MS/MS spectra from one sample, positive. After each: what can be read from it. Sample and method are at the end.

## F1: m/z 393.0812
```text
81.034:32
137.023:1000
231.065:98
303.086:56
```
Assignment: Best ion formula, uncertain: C18H17O10+. Collision energy 27.5.
Annotated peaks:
  137.023 C7H5O3+
  231.065 C13H11O4+
  303.086 C16H15O6+ loss of C2H2O4

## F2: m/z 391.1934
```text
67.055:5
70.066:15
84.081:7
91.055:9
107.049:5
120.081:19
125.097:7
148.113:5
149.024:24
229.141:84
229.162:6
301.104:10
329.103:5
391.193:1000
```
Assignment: Losses from the precursor: C6H10O5 to 229.141. By mass alone: 125.097 C8H13O+, 107.049 C7H7O+, 91.055 C7H7+. Collision energy 27.5.

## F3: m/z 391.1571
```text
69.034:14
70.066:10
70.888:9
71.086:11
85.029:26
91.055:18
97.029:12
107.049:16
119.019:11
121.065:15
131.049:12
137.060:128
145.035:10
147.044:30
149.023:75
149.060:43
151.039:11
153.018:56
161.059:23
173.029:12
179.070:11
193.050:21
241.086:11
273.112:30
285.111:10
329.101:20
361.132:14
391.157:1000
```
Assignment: Candidate ion formulas, none certain: C21H27O5S+ 0.73; C15H28NaO10+ 0.27. If C21H27O5S+: peaks explained: 273.112 C16H17O4+, 241.086 C15H13O3+, 193.050 C10H9O4+, 179.070 C10H11O3+, 161.059 C10H9O2+, 153.018 C7H5O4+, 151.039 C8H7O3+, 149.060 C9H9O2+, 149.023 C8H5O3+, 147.044 C9H7O2+, 137.060 C8H9O2+, 131.049 C9H7O+, 121.065 C8H9O+, 107.049 C7H7O+, 97.029 C5H5O2+, 91.055 C7H7+, 85.029 C4H5O2+, 71.086 C5H11+, 69.034 C4H5O+. Collision energy 27.5.

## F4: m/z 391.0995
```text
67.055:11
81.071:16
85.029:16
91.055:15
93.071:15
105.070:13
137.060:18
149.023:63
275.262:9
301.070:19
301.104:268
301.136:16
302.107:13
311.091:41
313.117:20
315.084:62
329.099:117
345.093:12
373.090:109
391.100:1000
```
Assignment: Ion C17H20NaO9+, likely [M+Na]+ of C17H20O9; structure open. Collision energy 27.5.
Annotated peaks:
  67.055 C5H7+
  81.071 C6H9+
  85.029 C4H5O2+
  91.055 C7H7+
  93.071 C7H9+
  105.070 C8H9+
  137.060 C8H9O2+
  149.023 C8H5O3+
  301.070 C16H13O6+ loss of CH7NaO3
  301.104 C15H18NaO5+ loss of C2H2O4
  315.084 C15H16NaO6+ loss of C2H4O3
  329.099 C16H18NaO6+ loss of CH2O3
  373.090 C17H18NaO8+ loss of H2O
  391.100 precursor

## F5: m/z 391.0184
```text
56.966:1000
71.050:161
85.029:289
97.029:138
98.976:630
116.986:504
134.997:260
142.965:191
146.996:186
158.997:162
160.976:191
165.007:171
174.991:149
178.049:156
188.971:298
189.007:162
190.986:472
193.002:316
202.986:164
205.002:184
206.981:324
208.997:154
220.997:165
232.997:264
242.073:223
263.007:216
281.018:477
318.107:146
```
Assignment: Probably not a sample metabolite as such: calcium adduct ion, CaC12H15O12+. Collision energy 27.5.

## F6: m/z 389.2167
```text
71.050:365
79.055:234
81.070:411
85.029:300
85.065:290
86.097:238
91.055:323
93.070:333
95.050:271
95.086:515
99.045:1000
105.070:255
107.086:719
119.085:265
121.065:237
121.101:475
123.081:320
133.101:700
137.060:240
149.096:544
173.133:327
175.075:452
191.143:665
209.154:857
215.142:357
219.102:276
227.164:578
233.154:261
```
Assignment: Losses from the precursor: C6H10O5 to 227.164, C6H12O6 to 209.154. By mass alone: 173.133 C13H17+, 149.096 C10H13O+, 137.060 C8H9O2+, 133.101 C10H13+, 123.081 C8H11O+, 121.101 C9H13+, 121.065 C8H9O+, 119.085 C9H11+, 107.086 C8H11+, 105.070 C8H9+, 95.086 C7H11+, 95.050 C6H7O+, 93.070 C7H9+. Collision energy 27.5.

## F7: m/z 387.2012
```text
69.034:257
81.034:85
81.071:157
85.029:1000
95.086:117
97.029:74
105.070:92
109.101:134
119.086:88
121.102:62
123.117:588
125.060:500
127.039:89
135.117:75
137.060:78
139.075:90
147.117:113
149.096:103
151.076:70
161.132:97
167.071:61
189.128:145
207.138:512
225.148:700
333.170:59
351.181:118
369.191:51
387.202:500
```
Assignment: Ion C19H31O8+, likely [M+H]+ of C19H30O8; structure open. Collision energy 27.5.
Chance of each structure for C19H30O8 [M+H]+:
  CC(=O)C=C(O)C1=C(C)CC(OC2OC(CO)C(O)C(O)C2O)CC1(C)C 0.16
  CC(=O)C=CC12OC1(C)CC(OC1OC(CO)C(O)C(O)C1O)CC2(C)C 0.04
  none of these 0.80
Annotated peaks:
  69.034 C4H5O+
  81.034 C5H5O+
  81.071 C6H9+
  85.029 C4H5O2+
  95.086 C7H11+
  97.029 C5H5O2+
  105.070 C8H9+
  109.101 C8H13+
  119.086 C9H11+
  121.102 C9H13+
  123.117 C9H15+
  125.060 C7H9O2+
  127.039 C6H7O3+
  135.117 C10H15+
  137.060 C8H9O2+
  139.075 C8H11O2+
  147.117 C11H15+
  149.096 C10H13O+
  151.076 C9H11O2+
  161.132 C12H17+
  167.071 C9H11O3+
  189.128 C13H17O+
  207.138 C13H19O2+
  225.148 C13H21O3+
  333.170 C19H25O5+ loss of 3 H2O
  351.181 C19H27O6+ loss of 2 H2O
  369.191 C19H29O7+ loss of H2O
  387.202 precursor

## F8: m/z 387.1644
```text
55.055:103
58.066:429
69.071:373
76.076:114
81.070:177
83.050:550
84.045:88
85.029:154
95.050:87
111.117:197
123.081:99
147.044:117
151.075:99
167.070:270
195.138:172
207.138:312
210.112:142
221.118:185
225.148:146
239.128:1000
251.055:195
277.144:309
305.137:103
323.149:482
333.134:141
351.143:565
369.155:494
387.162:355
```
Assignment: Ion C18H27O9+, likely [M+H]+ of C18H26O9; structure open. Collision energy 27.5.
Chance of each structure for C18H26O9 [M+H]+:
  O=C(O)CCC1(CCC(=O)O)CCCC(CCC(=O)O)(CCC(=O)O)C1=O 0.38
  O=C(O)CCC1(CCC(=O)O)CCCC2(CCC(=O)O)CCC(=O)OC12O 0.18
  none of these 0.44
Annotated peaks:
  55.055 C4H7+
  69.071 C5H9+
  81.070 C6H9+
  83.050 C5H7O+
  85.029 C4H5O2+
  95.050 C6H7O+
  111.117 C8H15+
  123.081 C8H11O+
  147.044 C9H7O2+
  151.075 C9H11O2+
  167.070 C9H11O3+
  195.138 C12H19O2+
  207.138 C13H19O2+
  221.118 C13H17O3+
  225.148 C13H21O3+
  239.128 C13H19O4+
  277.144 C16H21O4+
  305.137 C17H21O5+ loss of CH6O4
  323.149 C17H23O6+ loss of CH2O2 + H2O
  333.134 C18H21O6+ loss of 3 H2O
  351.143 C18H23O7+ loss of 2 H2O
  369.155 C18H25O8+ loss of H2O
  387.162 precursor

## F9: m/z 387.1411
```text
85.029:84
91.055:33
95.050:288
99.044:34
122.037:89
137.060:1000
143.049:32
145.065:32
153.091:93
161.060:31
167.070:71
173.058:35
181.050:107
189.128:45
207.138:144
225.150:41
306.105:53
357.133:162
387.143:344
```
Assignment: By mass alone: 167.070 C9H11O3+, 137.060 C8H9O2+, 85.029 C4H5O2+. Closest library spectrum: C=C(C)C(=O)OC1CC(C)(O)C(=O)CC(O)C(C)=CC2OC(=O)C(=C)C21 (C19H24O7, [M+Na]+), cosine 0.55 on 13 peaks; too weak to name it. Collision energy 27.5.

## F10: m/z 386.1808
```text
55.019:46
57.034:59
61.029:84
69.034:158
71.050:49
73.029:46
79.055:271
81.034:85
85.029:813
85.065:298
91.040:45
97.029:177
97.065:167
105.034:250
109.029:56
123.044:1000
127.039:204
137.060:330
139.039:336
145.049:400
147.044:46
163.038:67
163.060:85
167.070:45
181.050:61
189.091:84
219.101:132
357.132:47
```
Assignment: Tentatively CC(=CCOC(=O)c1ccccc1)COC1OC(CO)C(O)C(O)C1O or a related isomer (C18H24O8, [M+NH4]+). Class: Fatty Acyls. Collision energy 27.5.
Annotated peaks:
  55.019 C3H3O+
  57.034 C3H5O+
  61.029 C2H5O2+
  69.034 C4H5O+
  71.050 C4H7O+
  73.029 C3H5O2+
  79.055 C6H7+
  81.034 C5H5O+
  85.029 C4H5O2+
  85.065 C5H9O+
  91.040 C3H7O3+
  97.029 C5H5O2+
  97.065 C6H9O+
  105.034 C7H5O+
  109.029 C6H5O2+
  123.044 C7H7O2+
  127.039 C6H7O3+
  137.060 C8H9O2+
  139.039 C7H7O3+
  145.049 C6H9O4+
  147.044 C9H7O2+
  163.038 C9H7O3+
  163.060 C6H11O5+
  167.070 C9H11O3+
  181.050 C9H9O4+
  189.091 C12H13O2+
  219.101 C13H15O3+

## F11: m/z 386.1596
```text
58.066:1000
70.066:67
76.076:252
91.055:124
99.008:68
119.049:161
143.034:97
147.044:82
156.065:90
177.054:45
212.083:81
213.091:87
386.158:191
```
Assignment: Ion C21H24NO6+, likely [M+H]+ of C21H23NO6; structure open. Collision energy 27.5.
Annotated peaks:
  58.066 C3H8N+
  70.066 C4H8N+
  76.076 C3H10NO+
  91.055 C7H7+
  99.008 C4H3O3+
  119.049 C8H7O+
  143.034 C6H7O4+
  147.044 C9H7O2+
  156.065 C7H10NO3+
  177.054 C10H9O3+
  213.091 C14H13O2+
  386.158 precursor

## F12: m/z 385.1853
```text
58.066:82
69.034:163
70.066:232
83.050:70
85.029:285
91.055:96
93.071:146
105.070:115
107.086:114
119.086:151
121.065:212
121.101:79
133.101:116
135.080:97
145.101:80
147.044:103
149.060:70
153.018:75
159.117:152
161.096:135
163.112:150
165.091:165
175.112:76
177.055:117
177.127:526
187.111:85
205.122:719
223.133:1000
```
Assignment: Losses from the precursor: C6H10O5 to 223.133, C6H12O6 to 205.122. By mass alone: 163.112 C11H15O+, 159.117 C12H15+, 145.101 C11H13+, 135.080 C9H11O+, 133.101 C10H13+, 121.101 C9H13+, 121.065 C8H9O+, 119.086 C9H11+, 107.086 C8H11+, 105.070 C8H9+. Collision energy 27.5.

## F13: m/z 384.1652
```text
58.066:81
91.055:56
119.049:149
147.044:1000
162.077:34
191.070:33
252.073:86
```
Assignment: Best ion formula, uncertain: C18H26NO8+. Collision energy 27.5.
Annotated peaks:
  58.066 C3H8N+
  91.055 C7H7+
  119.049 C8H7O+
  147.044 C9H7O2+

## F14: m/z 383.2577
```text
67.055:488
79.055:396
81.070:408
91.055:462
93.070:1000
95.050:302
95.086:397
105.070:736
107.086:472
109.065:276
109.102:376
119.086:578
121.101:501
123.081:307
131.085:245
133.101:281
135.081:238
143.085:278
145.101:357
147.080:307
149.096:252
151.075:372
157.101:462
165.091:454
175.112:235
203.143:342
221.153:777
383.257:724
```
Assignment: Ion C25H35O3+, likely [M+H]+ of C25H34O3; structure open. Collision energy 27.5.
Chance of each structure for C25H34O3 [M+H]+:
  5,6-epoxy-3-hydroxy-5,6-dihydro-12'-apo-beta-caroten-12'-al, CC(C=O)=CC=CC=C(C)C=CC=C(C)C=CC12OC1(C)CC(O)CC2(C)C 0.25
  CC(C=O)=CC=CC=C(C)C=CC=C(C)C=C=C1C(C)(C)CC(O)CC1(C)O 0.04
  CC(C=CC=C(C)C=CC1=C(C)C(=O)C(O)CC1(C)C)=CC=CC=C(C)CO (in silico) 0.03
  none of these 0.68
Annotated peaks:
  67.055 C5H7+
  79.055 C6H7+
  81.070 C6H9+
  91.055 C7H7+
  93.070 C7H9+
  95.050 C6H7O+
  95.086 C7H11+
  105.070 C8H9+
  107.086 C8H11+
  109.065 C7H9O+
  109.102 C8H13+
  119.086 C9H11+
  121.101 C9H13+
  123.081 C8H11O+
  131.085 C10H11+
  133.101 C10H13+
  135.081 C9H11O+
  143.085 C11H11+
  145.101 C11H13+
  147.080 C10H11O+
  149.096 C10H13O+
  151.075 C9H11O2+
  157.101 C12H13+
  165.091 C10H13O2+
  175.112 C12H15O+
  203.143 C14H19O+
  221.153 C14H21O2+
  383.257 precursor

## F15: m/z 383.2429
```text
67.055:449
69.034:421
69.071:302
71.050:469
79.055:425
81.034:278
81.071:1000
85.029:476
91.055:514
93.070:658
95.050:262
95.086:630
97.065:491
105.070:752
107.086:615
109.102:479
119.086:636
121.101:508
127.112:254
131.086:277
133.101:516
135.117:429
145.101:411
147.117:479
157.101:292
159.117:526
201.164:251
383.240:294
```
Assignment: Ion C21H35O6+, likely [M+H]+ of C21H34O6; structure open. Collision energy 27.5.
Annotated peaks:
  67.055 C5H7+
  69.034 C4H5O+
  69.071 C5H9+
  71.050 C4H7O+
  79.055 C6H7+
  81.034 C5H5O+
  81.071 C6H9+
  85.029 C4H5O2+
  91.055 C7H7+
  93.070 C7H9+
  95.050 C6H7O+
  95.086 C7H11+
  97.065 C6H9O+
  105.070 C8H9+
  107.086 C8H11+
  109.102 C8H13+
  119.086 C9H11+
  121.101 C9H13+
  127.112 C8H15O+
  131.086 C10H11+
  133.101 C10H13+
  135.117 C10H15+
  145.101 C11H13+
  147.117 C11H15+
  157.101 C12H13+
  159.117 C12H15+
  201.164 C15H21+
  383.240 precursor

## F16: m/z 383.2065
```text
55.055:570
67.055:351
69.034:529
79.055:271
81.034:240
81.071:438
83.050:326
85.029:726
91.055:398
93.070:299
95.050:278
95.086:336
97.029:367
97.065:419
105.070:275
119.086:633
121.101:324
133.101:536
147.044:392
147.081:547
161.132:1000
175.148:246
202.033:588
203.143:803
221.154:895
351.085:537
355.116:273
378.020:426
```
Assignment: Ion C20H31O7+, likely [M+H]+ of C20H30O7; structure open. Collision energy 27.5.
Chance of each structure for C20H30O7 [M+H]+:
  CC1(C)CC2C3=CC(=O)CC3(C)C(OC3OC(CO)C(O)C(O)C3O)C2C1 0.26
  C=C(C)C1C=C2C(=CC(OC3OC(CO)C(O)C(O)C3O)C(O)C2C)CC1 0.14
  none of these 0.60
Annotated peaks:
  55.055 C4H7+
  67.055 C5H7+
  69.034 C4H5O+
  79.055 C6H7+
  81.034 C5H5O+
  81.071 C6H9+
  83.050 C5H7O+
  85.029 C4H5O2+
  91.055 C7H7+
  93.070 C7H9+
  95.050 C6H7O+
  95.086 C7H11+
  97.029 C5H5O2+
  97.065 C6H9O+
  105.070 C8H9+
  119.086 C9H11+
  121.101 C9H13+
  133.101 C10H13+
  147.044 C9H7O2+
  147.081 C10H11O+
  161.132 C12H17+
  175.148 C13H19+
  203.143 C14H19O+
  221.154 C14H21O2+

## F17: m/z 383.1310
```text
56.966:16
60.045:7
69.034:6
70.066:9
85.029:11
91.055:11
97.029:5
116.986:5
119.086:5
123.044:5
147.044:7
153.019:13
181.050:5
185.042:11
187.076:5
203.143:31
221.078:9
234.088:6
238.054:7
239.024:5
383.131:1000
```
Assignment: Losses from the precursor: C6H10O5 to 221.078. By mass alone: 123.044 C7H7O2+, 119.086 C9H11+. Collision energy 27.5.

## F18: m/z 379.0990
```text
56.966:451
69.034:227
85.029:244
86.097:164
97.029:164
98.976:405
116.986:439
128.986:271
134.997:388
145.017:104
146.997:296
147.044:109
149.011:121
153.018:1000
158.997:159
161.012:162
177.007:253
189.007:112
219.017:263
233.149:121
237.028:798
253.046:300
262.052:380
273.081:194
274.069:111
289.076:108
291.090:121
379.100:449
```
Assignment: By mass alone: 97.029 C5H5O2+. Collision energy 27.5.

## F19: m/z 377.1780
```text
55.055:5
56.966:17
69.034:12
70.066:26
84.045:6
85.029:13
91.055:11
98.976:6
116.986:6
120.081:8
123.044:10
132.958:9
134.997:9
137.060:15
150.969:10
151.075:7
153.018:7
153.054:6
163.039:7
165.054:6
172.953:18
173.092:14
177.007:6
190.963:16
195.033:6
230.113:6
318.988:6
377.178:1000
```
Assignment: By mass alone: 173.092 C7H13N2O3+, 153.054 C8H9O3+, 153.018 C7H5O4+, 137.060 C8H9O2+, 123.044 C7H7O2+, 84.045 C4H6NO+. Possible markers: 84.045 (glutamate or glutamine fragment). Collision energy 27.5.

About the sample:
Study organism: Cheniella glauca
Mass spectrometer: Q Exactive
Study: Reference metabolome of Cheniella glauca, several tissues, redundant spectra removed
